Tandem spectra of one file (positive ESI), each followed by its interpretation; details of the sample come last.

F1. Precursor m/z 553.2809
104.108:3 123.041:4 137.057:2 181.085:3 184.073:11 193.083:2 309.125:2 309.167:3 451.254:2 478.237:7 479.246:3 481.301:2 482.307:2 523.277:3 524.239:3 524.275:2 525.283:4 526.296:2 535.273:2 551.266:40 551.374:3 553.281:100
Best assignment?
No confident match or formula. Retention time: 435 s.

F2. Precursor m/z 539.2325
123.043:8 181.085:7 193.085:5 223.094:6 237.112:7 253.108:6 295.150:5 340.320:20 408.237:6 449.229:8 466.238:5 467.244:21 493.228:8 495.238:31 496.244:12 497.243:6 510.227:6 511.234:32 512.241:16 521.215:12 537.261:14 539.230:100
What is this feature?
Mass differences fit CH2O2 to 493.228. Retention time: 436 s.

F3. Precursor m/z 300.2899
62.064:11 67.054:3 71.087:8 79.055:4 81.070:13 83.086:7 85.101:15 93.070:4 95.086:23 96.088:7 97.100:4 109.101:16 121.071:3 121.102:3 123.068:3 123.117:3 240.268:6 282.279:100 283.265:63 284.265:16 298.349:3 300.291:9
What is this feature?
[M+H]+ of C18H37NO2; probably Palmitoylethanolamide, CCCCCCCCCCCCCCCC(=O)NCCO or a near isomer. Class: Organonitrogen compounds. (p = 0.73). Retention time: 437 s.
Chance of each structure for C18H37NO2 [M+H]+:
- 0.73 Palmitoylethanolamide, CCCCCCCCCCCCCCCC(=O)NCCO
- 0.04 2-aminoethyl hexadecanoate, CCCCCCCCCCCCCCCC(=O)OCCN
- 0.23 other
Peak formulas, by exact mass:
- m/z 79.055 C6H7+
- m/z 81.070 C6H9+
- m/z 83.086 C6H11+
- m/z 85.101 C6H13+
- m/z 95.086 C7H11+
- m/z 109.101 C8H13+
- m/z 240.268 C16H34N+ loss of C2H4O2
- m/z 282.279 C18H36NO+ loss of H2O
- m/z 300.291 C18H38NO2+ precursor

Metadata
Species: Ceratotherium simum simum
MS platform: maXis
Preparation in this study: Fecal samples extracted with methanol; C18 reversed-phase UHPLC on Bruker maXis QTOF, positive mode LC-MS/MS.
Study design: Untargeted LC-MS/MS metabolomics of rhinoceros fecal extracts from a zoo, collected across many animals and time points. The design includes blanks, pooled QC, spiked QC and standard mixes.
Extract: methanol
Method: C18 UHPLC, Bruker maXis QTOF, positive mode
Material: feces
Data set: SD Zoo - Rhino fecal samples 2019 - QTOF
